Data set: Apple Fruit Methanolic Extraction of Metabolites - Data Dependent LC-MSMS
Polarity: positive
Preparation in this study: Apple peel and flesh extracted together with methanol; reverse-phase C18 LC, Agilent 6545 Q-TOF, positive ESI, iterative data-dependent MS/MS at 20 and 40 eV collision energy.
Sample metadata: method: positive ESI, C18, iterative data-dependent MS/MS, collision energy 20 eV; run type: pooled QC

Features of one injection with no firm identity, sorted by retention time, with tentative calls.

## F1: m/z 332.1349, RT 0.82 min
(57.0360) 6
(69.0336) 8 [C4H5O+]
(85.0278) 6 [C4H5O2+]
(86.0587) 5
(106.0662) 10 [C7H8N+]
(108.0810) 82 [C7H10N+]
(123.0543) 14
(123.0687) 12 [C7H9NO+•]
(127.0367) 6
(132.0651) 5 [C5H10NO3+]
(134.0608) 6 [C8H8NO+ (loss of C6H14O7)]
(136.0750) 17 [C8H10NO+ (loss of C6H12O7)]
(152.0710) 100 [C8H10NO2+ (loss of C6H12O6)]
(154.0871) 5 [C8H12NO2+ (loss of C6H10O6)]
(169.0629) 5
(170.0804) 14
(173.0485) 9
(185.9592) 5
(212.9245) 16
(224.9219) 8
(236.9257) 12
(239.0076) 6
(243.0322) 7
(246.9939) 6
(297.1130) 5
(314.1255) 37 [C14H20NO7+ (loss of H2O)]
(315.1252) 10
(332.1313) 12 [C14H22NO8+ precursor]
ID: Tentatively Pyridoxine + O-Hex, Cc1ncc(COC2OC(CO)C(O)C(O)C2O)c(CO)c1O or a related isomer (C14H21NO8, [M+H]+). Confidence 0.64.
Chance of each structure for C14H21NO8 [M+H]+: Pyridoxine + O-Hex, Cc1ncc(COC2OC(CO)C(O)C(O)C2O)c(CO)c1O (0.23); Cc1ncc(COCC2OC(O)C(O)C(O)C2O)c(CO)c1O (0.06); Cc1ncc(COC2(CO)OC(CO)C(O)C2O)c(CO)c1O (0.04); other (0.67)

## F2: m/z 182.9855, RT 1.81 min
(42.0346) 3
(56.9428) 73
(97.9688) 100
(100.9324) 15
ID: Probably not a sample metabolite as such: iron adduct ion, FeC5H7N2O2+. Confidence 0.81.

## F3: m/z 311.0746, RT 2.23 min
(43.0187) 4 [C2H3O+]
(69.0345) 6 [C4H5O+]
(69.0687) 3
(77.0382) 16 [C6H5+]
(84.0425) 7
(94.0750) 3
(98.9743) 4
(100.9907) 7
(108.0050) 4
(110.9724) 2
(114.0636) 13
(114.9455) 3
(115.9615) 3
(127.0760) 4 [C7H11O2+ (loss of C5H5NaO6)]
(130.0836) 3
(132.0736) 5
(139.0375) 4 [C5H8NaO3+ (loss of C7H8O5)]
(141.9721) 3
(148.9811) 7
(149.0209) 82 [C6H6NaO3+ (loss of C6H10O5)]
(150.0203) 6
(166.0026) 9
(179.0713) 7 [C10H11O3+ (loss of C2H5NaO5)]
(182.9869) 3
(185.0423) 19 [C6H10NaO5+ (loss of C6H6O3)]
(191.0376) 3
(209.0717) 3
(311.0745) 100 [C12H16NaO8+ precursor]
ID: C12H16NaO8+; most likely C12H16O8 as [M+Na]+. No structure assigned. Confidence 0.83.

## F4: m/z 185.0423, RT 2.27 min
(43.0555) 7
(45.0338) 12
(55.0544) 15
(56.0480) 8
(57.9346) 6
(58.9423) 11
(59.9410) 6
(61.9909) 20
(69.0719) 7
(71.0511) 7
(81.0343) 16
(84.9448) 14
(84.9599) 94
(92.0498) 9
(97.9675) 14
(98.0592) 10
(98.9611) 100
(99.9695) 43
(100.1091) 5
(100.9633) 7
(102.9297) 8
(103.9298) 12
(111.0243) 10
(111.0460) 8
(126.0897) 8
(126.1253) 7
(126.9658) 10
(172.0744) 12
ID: Tentative composition C6H10NaO5+. The call may need more than this one scan. Some main peaks are unassigned, so the spectrum may be mixed.

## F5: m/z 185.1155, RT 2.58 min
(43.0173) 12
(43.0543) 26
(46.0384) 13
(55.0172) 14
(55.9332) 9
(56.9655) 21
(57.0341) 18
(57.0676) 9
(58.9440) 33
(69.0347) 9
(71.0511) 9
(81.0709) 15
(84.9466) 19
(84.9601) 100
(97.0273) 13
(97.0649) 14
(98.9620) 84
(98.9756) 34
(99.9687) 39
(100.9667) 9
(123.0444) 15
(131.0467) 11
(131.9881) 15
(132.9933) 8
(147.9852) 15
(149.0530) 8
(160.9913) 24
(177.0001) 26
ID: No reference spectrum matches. No formula scored well. By mass alone: 55.0172 C3H3O+, 43.0543 C3H7+, 43.0173 C2H3O+.

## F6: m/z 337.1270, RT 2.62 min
(71.0479) 5
(73.0279) 12 [C3H5O2+]
(84.0417) 10
(85.0285) 4 [C4H5O2+]
(107.0839) 9
(127.0322) 5
(139.0385) 41 [C7H7O3+ (loss of C8H15NaO4)]
(147.0425) 6 [C7H8NaO2+ (loss of C8H14O5)]
(149.0566) 7
(151.0372) 4 [C6H8NaO3+ (loss of C9H14O4)]
(155.0166) 13
(163.0385) 10 [C9H7O3+ (loss of C6H15NaO4)]
(166.0263) 8 [C8H6O4+•]
(169.0127) 10 [C7H5O5+ (loss of C8H17NaO2)]
(170.9980) 9
(182.0718) 13
(183.0305) 6
(185.0048) 8
(194.0832) 4
(202.0070) 8
(217.0231) 7
(219.0529) 5
(222.0150) 5 [C8H7NaO6+•]
(230.0817) 5
(261.0265) 11
(294.9940) 5
(331.0433) 8
(337.1266) 100 [C15H22NaO7+ precursor]
ID: Tentative composition C15H22NaO7+. Confidence 0.53.

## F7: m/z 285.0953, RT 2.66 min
(43.0193) 7
(57.0573) 23
(70.0669) 4
(71.0513) 11
(85.0289) 17 [C4H5O2+]
(86.0947) 4
(86.9554) 3
(106.9660) 3
(113.0593) 13 [C6H9O2+ (loss of C5H9NaO5)]
(117.0106) 26
(123.0412) 100 [C5H8NaO2+ (loss of C6H10O5)]
(143.9479) 18
(148.0484) 8
(185.0431) 73 [C6H10NaO5+ (loss of C5H8O2)]
(188.9684) 9
(191.9967) 11
(285.0968) 49 [C11H18NaO7+ precursor]
ID: Tentative composition C11H18NaO7+. Confidence 0.64.

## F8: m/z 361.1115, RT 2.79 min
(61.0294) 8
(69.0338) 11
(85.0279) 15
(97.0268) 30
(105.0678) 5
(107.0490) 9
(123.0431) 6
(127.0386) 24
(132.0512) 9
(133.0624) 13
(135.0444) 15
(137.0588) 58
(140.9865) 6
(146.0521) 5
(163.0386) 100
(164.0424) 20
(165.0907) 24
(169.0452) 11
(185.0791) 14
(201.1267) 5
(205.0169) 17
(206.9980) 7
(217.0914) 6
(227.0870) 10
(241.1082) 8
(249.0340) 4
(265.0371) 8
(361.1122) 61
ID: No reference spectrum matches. No formula scored well. Mass differences fit C6H8O6 to 185.0791. By mass alone: 85.0279 C4H5O2+, 61.0294 C2H5O2+.

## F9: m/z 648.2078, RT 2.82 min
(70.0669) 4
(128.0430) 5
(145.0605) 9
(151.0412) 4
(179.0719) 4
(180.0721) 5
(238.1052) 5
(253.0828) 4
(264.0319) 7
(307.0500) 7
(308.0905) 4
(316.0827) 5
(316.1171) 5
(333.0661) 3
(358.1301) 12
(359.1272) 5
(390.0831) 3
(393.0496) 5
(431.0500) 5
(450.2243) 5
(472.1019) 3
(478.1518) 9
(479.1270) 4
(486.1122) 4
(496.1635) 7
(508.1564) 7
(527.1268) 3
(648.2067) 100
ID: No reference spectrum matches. Ranked ion formulas (unconfirmed): C30H30N7O10+ (91% of fragment height). By mass alone: 145.0605 C5H9N2O3+.

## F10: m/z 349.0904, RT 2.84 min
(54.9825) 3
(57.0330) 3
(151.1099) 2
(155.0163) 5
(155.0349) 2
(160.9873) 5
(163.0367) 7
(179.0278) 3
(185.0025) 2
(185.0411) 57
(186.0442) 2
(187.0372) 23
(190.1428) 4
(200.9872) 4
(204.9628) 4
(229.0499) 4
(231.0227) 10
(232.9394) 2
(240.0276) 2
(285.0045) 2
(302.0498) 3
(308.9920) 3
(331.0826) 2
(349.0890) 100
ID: C15H18NaO8+; most likely C15H18O8 as [M+Na]+. No structure assigned.

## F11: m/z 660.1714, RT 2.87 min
(70.0292) 5 [C3H4NO+]
(76.0402) 5 [C2H6NO2+]
(116.0340) 3
(145.0612) 67 [C5H9N2O3+]
(146.0631) 6
(165.0024) 2
(193.0333) 2
(195.0103) 3
(199.0693) 4
(200.0737) 3
(211.0734) 5
(237.0224) 2
(264.0331) 31
(265.0338) 3
(274.1040) 11 [C10H16N3O6+]
(339.0634) 3
(369.0510) 2
(393.0751) 16 [C17H17N2O7S+]
(428.1026) 2
(468.1066) 9 [C19H22N3O9S+ (loss of C7H12O6)]
(469.1086) 3
(531.1294) 16 [C21H27N2O12S+ (loss of C5H7NO3)]
(585.1404) 9 [C24H29N2O13S+ (loss of C2H5NO2)]
(660.1703) 100 [C26H34N3O15S+ precursor]
ID: Tentative composition C26H34N3O15S+. Confidence 0.68.
Chance of each structure for C26H33N3O15S [M+H]+: NC(CCC(=O)NC(CSc1c(C=CC(=O)OC2CC(O)(C(=O)O)CC(O)C2O)ccc(O)c1O)C(=O)NCC(=O)O)C(=O)O (in silico) (0.06); NC(CCC(=O)NC(CSc1cc(C=CC(=O)OC2CC(O)(C(=O)O)CC(O)C2O)cc(O)c1O)C(=O)NCC(=O)O)C(=O)O (in silico) (0.04); other (0.90)

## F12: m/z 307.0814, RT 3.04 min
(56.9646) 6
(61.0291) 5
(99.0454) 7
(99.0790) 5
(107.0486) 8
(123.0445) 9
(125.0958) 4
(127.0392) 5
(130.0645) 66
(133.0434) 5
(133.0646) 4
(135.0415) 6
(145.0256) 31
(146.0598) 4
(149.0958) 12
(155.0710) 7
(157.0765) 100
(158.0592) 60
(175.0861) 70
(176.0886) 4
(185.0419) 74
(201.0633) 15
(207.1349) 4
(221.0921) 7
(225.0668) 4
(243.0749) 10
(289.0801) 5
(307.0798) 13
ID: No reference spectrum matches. No formula scored well. By mass alone: 157.0765 C10H9N2+, 155.0710 C8H11O3+, 61.0291 C2H5O2+.

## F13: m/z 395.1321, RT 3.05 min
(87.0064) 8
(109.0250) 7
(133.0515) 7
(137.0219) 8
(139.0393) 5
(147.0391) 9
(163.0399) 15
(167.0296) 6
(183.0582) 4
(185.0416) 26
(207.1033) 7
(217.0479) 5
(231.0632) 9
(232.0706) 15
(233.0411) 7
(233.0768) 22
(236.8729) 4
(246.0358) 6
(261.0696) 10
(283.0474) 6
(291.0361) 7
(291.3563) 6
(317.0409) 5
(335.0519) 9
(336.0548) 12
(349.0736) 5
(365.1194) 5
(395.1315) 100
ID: Tentative composition C17H24NaO9+. A better scan would help confirm this.

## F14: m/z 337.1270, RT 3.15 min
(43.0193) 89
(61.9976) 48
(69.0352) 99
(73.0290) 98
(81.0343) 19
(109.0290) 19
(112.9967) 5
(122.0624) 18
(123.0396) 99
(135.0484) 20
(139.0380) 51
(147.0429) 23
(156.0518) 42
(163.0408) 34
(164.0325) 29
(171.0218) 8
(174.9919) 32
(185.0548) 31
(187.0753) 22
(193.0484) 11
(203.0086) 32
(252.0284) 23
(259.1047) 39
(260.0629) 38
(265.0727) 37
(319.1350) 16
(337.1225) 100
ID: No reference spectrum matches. No formula scored well. By mass alone: 109.0290 C6H5O2+, 81.0343 C5H5O+, 73.0290 C3H5O2+.

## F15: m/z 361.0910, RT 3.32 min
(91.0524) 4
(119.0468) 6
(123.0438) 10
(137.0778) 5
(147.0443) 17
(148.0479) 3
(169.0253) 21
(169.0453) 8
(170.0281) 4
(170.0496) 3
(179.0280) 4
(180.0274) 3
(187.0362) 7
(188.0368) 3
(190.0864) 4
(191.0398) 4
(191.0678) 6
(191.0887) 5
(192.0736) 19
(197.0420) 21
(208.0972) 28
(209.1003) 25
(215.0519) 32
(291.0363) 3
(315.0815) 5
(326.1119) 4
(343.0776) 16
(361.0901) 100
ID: Tentatively O=C(C=Cc1ccc(O)cc1)OC1CC(O)(C(=O)O)CC(O)C1O or a related isomer (C16H18O8, [M+Na]+).

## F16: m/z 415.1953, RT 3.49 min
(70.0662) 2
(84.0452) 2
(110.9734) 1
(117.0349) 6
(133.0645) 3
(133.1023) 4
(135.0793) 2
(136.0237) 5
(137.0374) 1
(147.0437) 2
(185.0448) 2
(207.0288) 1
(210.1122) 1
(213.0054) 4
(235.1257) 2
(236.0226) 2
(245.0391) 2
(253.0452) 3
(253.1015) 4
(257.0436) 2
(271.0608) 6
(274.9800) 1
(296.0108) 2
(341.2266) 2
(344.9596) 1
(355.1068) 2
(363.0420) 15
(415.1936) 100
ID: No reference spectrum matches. No formula scored well. By mass alone: 133.1023 C10H13+, 84.0452 C4H6NO+, 70.0662 C4H8N+. Often a marker: 84.0452 (glutamate or glutamine fragment); isomers are possible.

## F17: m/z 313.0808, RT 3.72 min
(57.0700) 12 [C4H9+]
(84.9598) 7
(96.0065) 7 [C2H3NNaO2+]
(105.0716) 4
(105.9789) 11
(123.0476) 7
(126.9988) 50
(132.0793) 12
(159.0917) 23 [C10H11N2+ (loss of C4H3NaO5)]
(163.0720) 24
(181.0735) 100 [C10H10N2Na+ (loss of C4H4O5)]
(182.0585) 32 [C10H9NNaO+ (loss of C4H5NO4)]
(183.0919) 19 [C12H11N2+ (loss of C2H3NaO5)]
(207.0287) 11 [C10H7O5+ (loss of C4H7N2Na)]
(210.0546) 5 [C13H8NO2+ (loss of CH6NNaO3)]
(227.0789) 56 [C11H12N2NaO2+ (loss of C3H2O3)]
(243.1050) 24
(269.0884) 73
(269.1354) 8
(295.0696) 9 [C14H12N2NaO4+ (loss of H2O)]
ID: Likely Malonyltryptophan, O=C(O)CC(=O)NC(Cc1c[nH]c2ccccc12)C(=O)O or a close isomer (C14H14N2O5, [M+Na]+). Likely class: Carboxylic acids and derivatives. A better scan would help confirm this. Confidence 0.70.
Chance of each structure for C14H14N2O5 [M+Na]+: Malonyltryptophan, O=C(O)CC(=O)NC(Cc1c[nH]c2ccccc12)C(=O)O (0.19); other (0.81)

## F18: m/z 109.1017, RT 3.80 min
(41.0396) 69 [C3H5+ (loss of C5H8)]
(43.0186) 5
(43.9915) 23
(46.9885) 5
(53.0398) 10
(54.9386) 7
(55.0546) 33 [C4H7+ (loss of C4H6)]
(55.9913) 10
(65.0382) 61 [C5H5+ (loss of C3H8)]
(67.0535) 100 [C5H7+ (loss of C3H6)]
(69.0713) 17
(77.0378) 21
(79.0535) 31 [C6H7+ (loss of C2H6)]
(81.0700) 36 [C6H9+ (loss of C2H4)]
(82.0642) 11
(91.0553) 19
(92.0499) 23
(93.0565) 7
(109.1013) 5 [C8H13+ precursor]
ID: Tentative composition C8H13+. The call may need more than this one scan. Confidence 0.75.

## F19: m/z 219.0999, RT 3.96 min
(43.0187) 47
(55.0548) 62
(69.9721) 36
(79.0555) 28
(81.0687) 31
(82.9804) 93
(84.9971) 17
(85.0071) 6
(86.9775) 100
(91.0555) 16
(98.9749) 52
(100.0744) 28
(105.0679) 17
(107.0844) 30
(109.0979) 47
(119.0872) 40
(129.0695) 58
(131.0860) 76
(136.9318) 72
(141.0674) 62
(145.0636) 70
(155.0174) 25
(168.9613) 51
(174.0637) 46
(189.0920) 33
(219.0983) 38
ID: The ion is C11H16NaO3+. Another ion of the same compound would help confirm this.
